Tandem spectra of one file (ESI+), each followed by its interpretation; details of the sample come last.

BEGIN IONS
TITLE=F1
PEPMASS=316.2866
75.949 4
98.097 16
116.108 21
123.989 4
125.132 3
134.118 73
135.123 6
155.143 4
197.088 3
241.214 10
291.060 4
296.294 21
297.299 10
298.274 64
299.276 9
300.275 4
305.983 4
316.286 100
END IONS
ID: C18H38NO3+; most likely C18H37NO3 as [M+H]+. No structure assigned. This scan alone may not settle the call. Confidence 0.74. Retention 5.8 min.
Peaks:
  98.097 C6H12N+
  125.132 C9H17+ (C9H21NO3 lost)
  134.118 C6H16NO2+ (C12H22O lost)
  155.143 C10H19O+ (C8H19NO2 lost)
  298.274 C18H36NO2+ (H2O lost)
  316.286 C18H38NO3+ (precursor)
Possible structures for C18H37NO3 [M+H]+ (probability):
  N,N-bis(2-hydroxypropyl)dodecanamide, CCCCCCCCCCCC(=O)N(CC(C)O)CC(C)O, p=9%
  N,N-bis(3-hydroxypropyl)dodecanamide, CCCCCCCCCCCC(=O)N(CCCO)CCCO, p=4%
  other, p=87%

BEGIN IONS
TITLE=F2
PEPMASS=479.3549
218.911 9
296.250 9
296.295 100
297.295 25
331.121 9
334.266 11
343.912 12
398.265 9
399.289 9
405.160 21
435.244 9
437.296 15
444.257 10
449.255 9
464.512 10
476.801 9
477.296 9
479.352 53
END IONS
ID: Tentatively CCCCCCCCCCCCCCCC(=O)NCCC[N+](C)(C)CC(O)CS(=O)(=O)[O-] or a related isomer (C24H50N2O5S, [M+H]+). This scan alone may not settle the call. Confidence 0.64. Retention 5.8 min.
Peaks:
  296.295 C19H38NO+ (C5H13NO4S lost)
  479.352 C24H51N2O5S+ (precursor)
Possible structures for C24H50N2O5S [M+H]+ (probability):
  CCCCCCCCCCCCCCCC(=O)NCCC[N+](C)(C)CC(O)CS(=O)(=O)[O-], p=64%
  other, p=36%

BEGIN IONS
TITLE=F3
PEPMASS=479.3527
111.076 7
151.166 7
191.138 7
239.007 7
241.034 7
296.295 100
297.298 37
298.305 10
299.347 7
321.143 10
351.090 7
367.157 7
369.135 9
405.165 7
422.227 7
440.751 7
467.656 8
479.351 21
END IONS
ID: Tentatively CCCCCCCCCCCCCCCC(=O)NCCC[N+](C)(C)CC(O)CS(=O)(=O)[O-] or a related isomer (C24H50N2O5S, [M+H]+). This scan alone may not settle the call. Confidence 0.52. Retention 5.8 min.
Peaks:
  191.138 C8H19N2O3+
  296.295 C19H38NO+ (C5H13NO4S lost)
  479.351 C24H51N2O5S+ (precursor)
Possible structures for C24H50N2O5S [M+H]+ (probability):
  CCCCCCCCCCCCCCCC(=O)NCCC[N+](C)(C)CC(O)CS(=O)(=O)[O-], p=52%
  other, p=48%

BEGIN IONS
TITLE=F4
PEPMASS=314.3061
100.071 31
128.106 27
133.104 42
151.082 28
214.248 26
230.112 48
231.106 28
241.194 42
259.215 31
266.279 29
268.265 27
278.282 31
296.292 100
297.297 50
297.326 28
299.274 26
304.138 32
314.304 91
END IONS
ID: Best ion formula, uncertain: C19H40NO2+. This scan alone may not settle the call. Much of the strong signal is not assigned to this ion. Retention 5.7 min.

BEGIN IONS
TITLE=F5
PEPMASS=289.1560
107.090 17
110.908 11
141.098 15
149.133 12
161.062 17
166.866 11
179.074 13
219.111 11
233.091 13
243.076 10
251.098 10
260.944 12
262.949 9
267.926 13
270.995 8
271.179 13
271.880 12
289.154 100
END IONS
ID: The ion is C12H27NaO4P+. This ion alone may not settle the call. Retention 5.9 min.

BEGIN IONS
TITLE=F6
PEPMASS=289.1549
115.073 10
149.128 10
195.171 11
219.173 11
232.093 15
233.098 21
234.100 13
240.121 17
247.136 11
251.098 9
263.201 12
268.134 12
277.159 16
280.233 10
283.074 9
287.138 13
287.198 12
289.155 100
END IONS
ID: Best ion formula, uncertain: C12H27NaO4P+. This ion alone may not settle the call. Retention 5.9 min.

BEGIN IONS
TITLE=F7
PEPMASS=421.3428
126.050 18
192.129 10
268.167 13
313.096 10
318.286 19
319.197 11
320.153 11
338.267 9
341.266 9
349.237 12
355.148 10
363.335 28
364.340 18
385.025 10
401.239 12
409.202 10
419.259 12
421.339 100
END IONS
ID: Best ion formula, uncertain: C23H46N2NaO3+. This scan alone may not settle the call. Retention 5.9 min.

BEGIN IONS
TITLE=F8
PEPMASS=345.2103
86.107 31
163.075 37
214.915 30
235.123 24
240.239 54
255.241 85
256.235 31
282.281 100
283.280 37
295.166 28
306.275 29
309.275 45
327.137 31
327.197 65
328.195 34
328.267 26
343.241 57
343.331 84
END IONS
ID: Best ion formula, uncertain: C21H29O4+. This scan alone may not settle the call. Much of the strong signal is not assigned to this ion. Retention 5.7 min.

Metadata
Sample origin: Homo sapiens
MS platform: maXis
This injection: extract: ethanol-water (1:1); material: hand skin swab; clinical group: healthy; method: C18 reverse phase, ESI positive, maXis
Study: Trace detection of skin molecules on objects Volunteers 1-11 MS/MS Data
